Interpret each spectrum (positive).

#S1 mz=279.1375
279.1374(999) [C19H19O2+ precursor] / 223.0753(547) [C15H11O2+ (loss of C4H8)] / 237.0908(335) [C16H13O2+ (loss of C3H6)] / 261.1263(183) / 251.1065(173) [C17H15O2+ (loss of C2H4)] / 211.0753(151) [C14H11O2+ (loss of C5H8)] / 204.0432(135) / 124.0869(117) / 225.0902(107) [C15H13O2+ (loss of C4H6)] / 197.0593(86) [C13H9O2+ (loss of C6H10)] / 238.0969(73) / 199.0757(69) [C13H11O2+ (loss of C6H8)] / 156.0115(46) / 219.0806(42) [C16H11O+ (loss of C3H8O)] / 108.0446(36) / 107.0490(34) [C7H7O+] / 233.0960(34) [C17H13O+ (loss of C2H6O)] / 80.9478(32)
ID: Likely formula C19H18O2 ([M+H]+, ion C19H19O2+). Retention 3.4 min.
Chance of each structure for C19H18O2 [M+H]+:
- Oc1ccc2cc1-c1cc(ccc1O)CCC=CC=CC2 (0.26)
- something else (0.74)

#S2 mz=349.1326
178.0861(999) [C10H12NO2+] / 349.1316(875) [C16H21N4O3S+ precursor] / 204.0436(854) / 106.0651(795) [C7H8N+] / 124.0868(630) [C6H10N3+] / 226.0531(351) [C10H12NO3S+] / 164.1070(348) [C10H14NO+] / 108.0442(251) [C6H6NO+] / 136.0392(147) [C7H6NO2+] / 71.0494(139) [C4H7O+] / 227.1289(135) [C13H15N4+] / 163.0993(127) [C10H13NO+•] / 96.0444(123) [C5H6NO+] / 120.0808(122) [C8H10N+] / 124.0391(103) [C6H6NO2+] / 291.0899(91) [C13H15N4O2S+ (loss of C3H6O)] / 133.0645(86) [C9H9O+] / 120.0440(68) [C7H6NO+]
ID: Tentatively Cc1cc(C)nc(NS(=O)(=O)c2ccc(NC(=O)C(C)C)cc2)n1 or a related isomer (C16H20N4O3S, [M+H]+). Class: Benzene and substituted derivatives. Retention 3.5 min.

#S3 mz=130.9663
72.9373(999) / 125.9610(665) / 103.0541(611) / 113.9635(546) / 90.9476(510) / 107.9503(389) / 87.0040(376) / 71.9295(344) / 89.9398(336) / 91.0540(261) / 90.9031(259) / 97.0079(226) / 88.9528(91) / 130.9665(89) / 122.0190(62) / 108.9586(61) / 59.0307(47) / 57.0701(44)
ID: Likely inorganic or metal-containing ion. Retention 3.5 min.

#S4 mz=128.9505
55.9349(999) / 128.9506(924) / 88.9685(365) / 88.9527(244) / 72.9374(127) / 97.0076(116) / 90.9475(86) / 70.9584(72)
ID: Likely inorganic or metal-containing ion. Retention 3.5 min.

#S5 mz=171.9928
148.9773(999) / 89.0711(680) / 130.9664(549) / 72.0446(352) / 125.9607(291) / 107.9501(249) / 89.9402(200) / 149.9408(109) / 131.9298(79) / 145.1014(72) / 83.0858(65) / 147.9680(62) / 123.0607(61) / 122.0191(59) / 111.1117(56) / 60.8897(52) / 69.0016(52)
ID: Likely inorganic or metal-containing ion. Retention 3.5 min.

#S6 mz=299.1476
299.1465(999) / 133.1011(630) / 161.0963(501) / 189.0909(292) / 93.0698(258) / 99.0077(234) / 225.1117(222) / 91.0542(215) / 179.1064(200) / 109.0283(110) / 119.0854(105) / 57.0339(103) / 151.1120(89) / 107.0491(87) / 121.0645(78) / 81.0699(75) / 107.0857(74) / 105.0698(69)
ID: Neutral losses: C6H12O6 to 119.0854. Small ions: 151.1120 C10H15O+, 133.1011 C10H13+, 121.0645 C8H9O+, 119.0854 C9H11+, 109.0283 C6H5O2+, 107.0857 C8H11+, 107.0491 C7H7O+, 105.0698 C8H9+, 99.0077 C4H3O3+, 93.0698 C7H9+, 91.0542 C7H7+, 81.0699 C6H9+, 57.0339 C3H5O+. Formula candidates: C15H23O6+ (97% of fragment height). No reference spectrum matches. Retention 3.5 min.

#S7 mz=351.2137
351.2147(999) [C18H32NaO5+ precursor] / 235.0939(244) [C11H16NaO4+] / 333.2042(76) [C18H30NaO4+ (loss of H2O)] / 293.1351(45) [C14H22NaO5+ (loss of C4H10)] / 293.1712(13) [C15H26NaO4+ (loss of C3H6O)] / 251.1200(12) / 90.9765(11) / 221.0085(11) / 297.0724(11) / 162.1890(10) / 76.9378(10) / 59.0246(8)
ID: Likely formula C18H32O5 ([M+Na]+, ion C18H32NaO5+). Retention 3.5 min.

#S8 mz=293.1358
293.1358(999) [C14H22NaO5+ precursor] / 123.0808(138) [C8H11O+] / 81.0701(130) [C6H9+] / 107.0856(99) [C8H11+] / 183.2377(86)
ID: Ion formula probably C14H22NaO5+. This ion alone may not settle the call. Retention 3.6 min.

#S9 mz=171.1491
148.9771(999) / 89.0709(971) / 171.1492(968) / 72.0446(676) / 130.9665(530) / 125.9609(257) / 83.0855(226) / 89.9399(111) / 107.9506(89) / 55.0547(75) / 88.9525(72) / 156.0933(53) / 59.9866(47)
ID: Ion formula probably C9H19N2O+. Retention 3.6 min.

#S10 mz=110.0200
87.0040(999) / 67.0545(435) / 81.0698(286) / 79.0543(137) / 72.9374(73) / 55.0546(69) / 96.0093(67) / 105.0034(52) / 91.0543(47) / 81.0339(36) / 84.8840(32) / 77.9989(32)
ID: Formula: undetermined. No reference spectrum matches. Retention 3.6 min.

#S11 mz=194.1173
194.1173(999) [C11H16NO2+ precursor] / 135.0439(601) [C8H7O2+ (loss of C3H9N)] / 58.0655(187) [C3H8N+] / 107.0489(48) [C7H7O+ (loss of C4H9NO)]
ID: Likely formula C11H16NO2 ([M]+, ion C11H16NO2+). Retention 3.6 min.
Chance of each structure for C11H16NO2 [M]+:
- (4-carboxyphenyl)methyl-trimethylazanium, C[N+](C)(C)Cc1ccc(C(=O)O)cc1 (0.53)
- (3-carboxyphenyl)methyl-trimethylazanium, C[N+](C)(C)Cc1cccc(C(=O)O)c1 (0.06)
- something else (0.41)

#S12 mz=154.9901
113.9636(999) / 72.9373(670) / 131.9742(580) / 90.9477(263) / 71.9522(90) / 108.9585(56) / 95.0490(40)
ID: Likely inorganic or metal-containing ion. Retention 3.6 min.

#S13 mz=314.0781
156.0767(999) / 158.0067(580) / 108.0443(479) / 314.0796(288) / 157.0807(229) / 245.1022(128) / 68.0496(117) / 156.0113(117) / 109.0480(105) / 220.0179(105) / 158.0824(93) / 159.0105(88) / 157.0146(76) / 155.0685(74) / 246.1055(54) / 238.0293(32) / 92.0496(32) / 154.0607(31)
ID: Small ions: 156.0767 C6H10N3O2+, 108.0443 C6H6NO+, 68.0496 C4H6N+. Formula: undetermined. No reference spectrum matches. Retention 3.6 min.

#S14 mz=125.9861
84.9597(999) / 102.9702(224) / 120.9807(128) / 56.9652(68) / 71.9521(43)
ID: Probably not a sample metabolite as such: calcium adduct ion, CaC3H4NO2+. Retention 3.6 min.

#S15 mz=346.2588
60.0448(999) [C2H6NO+] / 346.2602(105) [C18H36NO5+ precursor] / 211.1329(95) / 196.1319(81) / 319.6686(56) / 142.1222(56) [C8H16NO+] / 178.0536(55)
ID: Ion formula probably C18H36NO5+. A better scan would help confirm this. Retention 3.7 min.

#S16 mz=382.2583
382.2598(999) [C21H36NO5+ precursor] / 290.2106(569) [C18H28NO2+ (loss of C3H8O3)] / 123.0417(115) / 69.9062(50) / 284.2072(50) / 120.0905(48)
ID: Ion formula probably C21H36NO5+. Retention 3.8 min.
Chance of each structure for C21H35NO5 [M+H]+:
- 2,3-dihydroxypropyl 4-(11-hydroxyundecylamino)benzoate, O=C(OCC(O)CO)c1ccc(NCCCCCCCCCCCO)cc1 (0.35)
- CCN(CC(C)C1CCC(C)C2(O)CC(OC(C)=O)C(C)=CC12)C(=O)OC (0.03)
- something else (0.62)

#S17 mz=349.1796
173.0596(999) [C11H9O2+] / 107.0491(921) [C7H7O+] / 147.0804(174) [C10H11O+] / 133.0647(163) [C9H9O+] / 187.1120(68) [C13H15O+] / 145.0643(59) [C10H9O+] / 96.0445(39) / 99.0437(38) / 179.8760(37) / 189.1275(33) / 155.0860(32)
ID: Ion formula probably C23H25O3+. Retention 3.8 min.

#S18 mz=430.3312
430.3316(999) [C27H44NO3+ precursor] / 128.0706(235) [C6H10NO2+] / 322.0725(42) / 167.9572(38) / 307.1413(34) / 64.0602(33) / 249.1017(33) / 90.9414(32)
ID: Ion formula probably C27H44NO3+. Retention 3.9 min.

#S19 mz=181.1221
163.1115(999) [C11H15O+ (loss of H2O)] / 135.1166(702) [C10H15+ (loss of CH2O2)] / 93.0701(629) [C7H9+ (loss of C4H8O2)] / 181.1214(537) [C11H17O2+ precursor] / 107.0854(523) [C8H11+ (loss of C3H6O2)] / 95.0855(462) [C7H11+ (loss of C4H6O2)] / 121.1010(457) [C9H13+ (loss of C2H4O2)] / 116.9719(444) / 145.1010(356) [C11H13+ (loss of 2 H2O)] / 79.0543(310) [C6H7+] / 121.0644(298) [C8H9O+ (loss of C3H8O)] / 142.0257(157) / 81.0700(151) [C6H9+] / 67.0546(148) [C5H7+] / 85.0285(138) [C4H5O2+ (loss of C7H12)] / 125.0598(135) [C7H9O2+ (loss of C4H8)] / 135.0805(133) [C9H11O+ (loss of C2H6O)] / 56.9653(127)
ID: Likely Dihydroactinidiolide, CC1(C)CCCC2(C)OC(=O)C=C12 (C11H16O2, [M+H]+). Class: Benzofurans. Retention 3.9 min.
Chance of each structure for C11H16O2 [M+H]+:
- Dihydroactinidiolide, CC1(C)CCCC2(C)OC(=O)C=C12 (0.78)
- something else (0.22)

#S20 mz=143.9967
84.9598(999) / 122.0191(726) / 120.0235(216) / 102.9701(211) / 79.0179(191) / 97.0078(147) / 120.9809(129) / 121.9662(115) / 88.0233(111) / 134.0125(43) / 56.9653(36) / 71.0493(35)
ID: Likely inorganic or metal-containing ion. A better scan would help confirm this. Retention 3.9 min.

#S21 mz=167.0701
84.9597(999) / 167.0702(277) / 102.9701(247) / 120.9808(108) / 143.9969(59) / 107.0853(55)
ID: The ion is C9H11O3+. A better scan would help confirm this. Some main peaks are unassigned, so the spectrum may be mixed. Retention 3.9 min.

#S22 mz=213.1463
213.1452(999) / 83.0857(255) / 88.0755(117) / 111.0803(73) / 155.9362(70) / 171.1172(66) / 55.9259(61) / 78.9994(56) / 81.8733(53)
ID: Formula: undetermined. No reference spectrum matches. Retention 4.0 min.

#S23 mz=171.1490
89.0709(999) [C3H9N2O+ (loss of C6H10)] / 171.1491(988) [C9H19N2O+ precursor] / 72.0446(773) [C3H6NO+ (loss of C6H13N)] / 148.9771(746) / 130.9663(419) / 107.9502(237) / 83.0856(135) [C6H11+ (loss of C3H8N2O)] / 125.9612(108) / 116.9716(94) / 55.0546(82) [C4H7+] / 148.1600(75) / 76.9045(68) / 99.0952(59) / 89.9913(59)
ID: [M+H]+ of C9H18N2O; best candidate, uncertain: 3-Cyclohexyl-1,1-dimethylurea, CN(C)C(=O)NC1CCCCC1. Retention 4.1 min.
Chance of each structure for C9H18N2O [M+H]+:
- 3-Cyclohexyl-1,1-dimethylurea, CN(C)C(=O)NC1CCCCC1 (0.58)
- something else (0.42)

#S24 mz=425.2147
425.2126(999) [C20H34NaO8+ precursor] / 209.0781(959) [C9H14NaO4+] / 351.2142(106) [C18H32NaO5+ (loss of C2H2O3)] / 265.1034(89) / 217.1432(81) [C11H21O4+] / 97.1009(81) [C7H13+] / 189.9619(61) / 89.1126(57)
ID: Likely formula C20H34O8 ([M+Na]+, ion C20H34NaO8+). Retention 4.1 min.

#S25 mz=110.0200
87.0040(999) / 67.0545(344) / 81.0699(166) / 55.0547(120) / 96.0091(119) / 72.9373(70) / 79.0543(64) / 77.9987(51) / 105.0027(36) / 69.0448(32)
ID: Formula: undetermined. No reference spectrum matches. Retention 4.1 min.

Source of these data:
Species: Homo sapiens
Acquired on: Q Exactive
Run details: time: visit 2; material: stool; treatment: baseline (normal sleep); extract: ethanol-water (9:1); method: C18 reverse phase, positive mode, Q Exactive
Project: ONR Primary - Stool
